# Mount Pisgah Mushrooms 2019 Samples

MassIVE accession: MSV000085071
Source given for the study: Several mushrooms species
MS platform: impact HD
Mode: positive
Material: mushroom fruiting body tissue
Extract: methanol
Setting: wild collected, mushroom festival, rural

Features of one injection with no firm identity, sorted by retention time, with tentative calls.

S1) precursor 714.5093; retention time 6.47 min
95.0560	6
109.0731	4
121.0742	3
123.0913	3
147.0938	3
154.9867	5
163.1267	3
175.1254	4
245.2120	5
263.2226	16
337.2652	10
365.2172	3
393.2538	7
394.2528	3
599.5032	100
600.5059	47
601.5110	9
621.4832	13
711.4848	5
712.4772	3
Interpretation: Best ion formula, uncertain: C39H73NO8P+. Confidence 0.78.
Annotated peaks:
- m/z 245.2120 C14H29O3+
- m/z 263.2226 C14H31O4+
- m/z 393.2538 C23H38O3P+
- m/z 621.4832 C34H70O7P+ loss of C5H3NO

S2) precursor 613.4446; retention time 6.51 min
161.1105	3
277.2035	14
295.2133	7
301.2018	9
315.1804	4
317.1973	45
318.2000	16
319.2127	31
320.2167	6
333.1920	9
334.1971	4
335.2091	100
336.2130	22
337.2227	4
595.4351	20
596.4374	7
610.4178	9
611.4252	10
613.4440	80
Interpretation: Best ion formula, uncertain: C38H61O6+. A better scan would help confirm this.

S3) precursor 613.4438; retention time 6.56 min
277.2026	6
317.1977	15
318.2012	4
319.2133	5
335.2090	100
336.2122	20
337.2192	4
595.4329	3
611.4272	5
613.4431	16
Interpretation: Best ion formula, uncertain: C38H61O6+. A better scan would help confirm this. Much of the strong signal is not assigned to this ion.

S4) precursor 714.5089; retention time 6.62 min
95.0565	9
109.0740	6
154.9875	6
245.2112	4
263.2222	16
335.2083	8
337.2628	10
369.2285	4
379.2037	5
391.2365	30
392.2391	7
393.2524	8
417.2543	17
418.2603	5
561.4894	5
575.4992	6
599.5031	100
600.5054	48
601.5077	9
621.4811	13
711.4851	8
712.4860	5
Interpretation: Best ion formula, uncertain: C39H73NO8P+. Confidence 0.78.
Annotated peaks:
- m/z 245.2112 C14H29O3+
- m/z 263.2222 C14H31O4+
- m/z 337.2628 C20H35NO3+•
- m/z 391.2365 C22H33NO5+•
- m/z 561.4894 C36H65O4+

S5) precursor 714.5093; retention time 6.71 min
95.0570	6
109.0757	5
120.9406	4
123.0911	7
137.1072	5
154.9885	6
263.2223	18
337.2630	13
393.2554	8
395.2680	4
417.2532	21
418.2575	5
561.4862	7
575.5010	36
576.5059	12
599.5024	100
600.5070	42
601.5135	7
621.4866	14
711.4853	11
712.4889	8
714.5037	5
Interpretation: Best ion formula, uncertain: C39H73NO8P+. Confidence 0.78.
Annotated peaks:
- m/z 154.9885 C6H4O3P+
- m/z 263.2223 C14H31O4+
- m/z 393.2554 C23H38O3P+
- m/z 561.4862 C36H65O4+
- m/z 575.5010 C37H67O4+
- m/z 621.4866 C34H70O7P+ loss of C5H3NO
- m/z 714.5037 precursor

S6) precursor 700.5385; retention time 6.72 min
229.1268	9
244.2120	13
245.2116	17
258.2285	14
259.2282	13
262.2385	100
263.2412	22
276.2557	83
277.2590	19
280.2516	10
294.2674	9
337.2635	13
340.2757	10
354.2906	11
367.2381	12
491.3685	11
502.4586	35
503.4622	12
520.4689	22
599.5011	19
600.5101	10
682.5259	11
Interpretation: Tentatively the lipid HexCer 33:2;O3 (C39H73NO9, [M+H]+).

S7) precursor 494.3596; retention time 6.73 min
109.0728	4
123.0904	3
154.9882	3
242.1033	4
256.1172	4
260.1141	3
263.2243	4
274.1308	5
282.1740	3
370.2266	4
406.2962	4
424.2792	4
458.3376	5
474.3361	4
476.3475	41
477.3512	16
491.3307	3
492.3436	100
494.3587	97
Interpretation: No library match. Ranked ion formulas (unconfirmed): C27H48N3O5+ (score 0.71, explains 57%). Top candidate: [M+H]+ of C27H47N3O5. Assuming C27H48N3O5+: fragment formulas: 476.3475 C27H46N3O4+, 458.3376 C27H44N3O3+, 424.2792 C22H38N3O5+, 406.2962 C24H40NO4+, 242.1033 C11H16NO5+. Losses from the precursor: H2O to 476.3475.

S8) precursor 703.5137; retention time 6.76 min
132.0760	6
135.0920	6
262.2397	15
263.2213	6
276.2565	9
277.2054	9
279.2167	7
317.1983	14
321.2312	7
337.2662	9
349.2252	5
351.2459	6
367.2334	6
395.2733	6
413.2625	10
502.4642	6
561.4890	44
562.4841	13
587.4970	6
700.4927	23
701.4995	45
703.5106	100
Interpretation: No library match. Formula: undetermined. Small ions: 135.0920 C8H11N2+.
